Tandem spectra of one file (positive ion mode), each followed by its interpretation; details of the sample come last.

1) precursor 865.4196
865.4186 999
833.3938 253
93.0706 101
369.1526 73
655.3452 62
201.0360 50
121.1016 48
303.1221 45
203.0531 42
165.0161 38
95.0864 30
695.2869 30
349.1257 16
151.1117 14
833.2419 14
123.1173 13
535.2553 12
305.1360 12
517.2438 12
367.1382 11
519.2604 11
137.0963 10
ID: Ion C42H66NaO17+, likely [M+Na]+ of C42H66O17; structure open. Estimated probability 0.88. Eluted at 3.0 min.
Peaks:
  m/z 865.4186 C42H66NaO17+ (precursor)
  m/z 833.3938 C41H62NaO16+ (loss of CH4O)
  m/z 695.2869 C32H48NaO15+ (loss of C10H18O2)
  m/z 655.3452 C35H52NaO10+
  m/z 369.1526 C16H26NaO8+
  m/z 305.1360 C15H22NaO5+
  m/z 203.0531 C6H12NaO6+
  m/z 165.0161 C6H6NaO4+
  m/z 151.1117 C10H15O+
  m/z 137.0963 C9H13O+
  m/z 123.1173 C9H15+
  m/z 121.1016 C9H13+
  m/z 95.0864 C7H11+
  m/z 93.0706 C7H9+

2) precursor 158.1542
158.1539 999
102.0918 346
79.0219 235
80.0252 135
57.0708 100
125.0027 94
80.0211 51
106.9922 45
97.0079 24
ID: Ion C9H20NO+, likely [M+H]+ of C9H19NO; structure open. Eluted at 3.0 min.

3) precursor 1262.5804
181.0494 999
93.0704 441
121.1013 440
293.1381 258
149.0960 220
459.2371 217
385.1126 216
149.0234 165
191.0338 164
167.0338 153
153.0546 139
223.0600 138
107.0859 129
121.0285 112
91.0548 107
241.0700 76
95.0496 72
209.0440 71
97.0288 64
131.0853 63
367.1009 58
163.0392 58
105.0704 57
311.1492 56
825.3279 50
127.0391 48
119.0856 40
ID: By mass alone: 131.0853 C10H11+, 121.1013 C9H13+, 107.0859 C8H11+, 105.0704 C8H9+, 93.0704 C7H9+, 91.0548 C7H7+. Eluted at 3.1 min.

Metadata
Organism or sample type: Ichnocarpus frutescens
Instrument: Q Exactive
Study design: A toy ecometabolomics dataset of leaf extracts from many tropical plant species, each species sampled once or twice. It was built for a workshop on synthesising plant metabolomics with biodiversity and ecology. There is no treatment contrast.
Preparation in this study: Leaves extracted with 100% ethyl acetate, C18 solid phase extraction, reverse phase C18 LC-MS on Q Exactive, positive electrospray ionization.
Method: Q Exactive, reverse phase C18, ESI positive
Material: leaves
Extract: ethyl acetate (100%)
Study: sdiv ecometabolomics toydataset
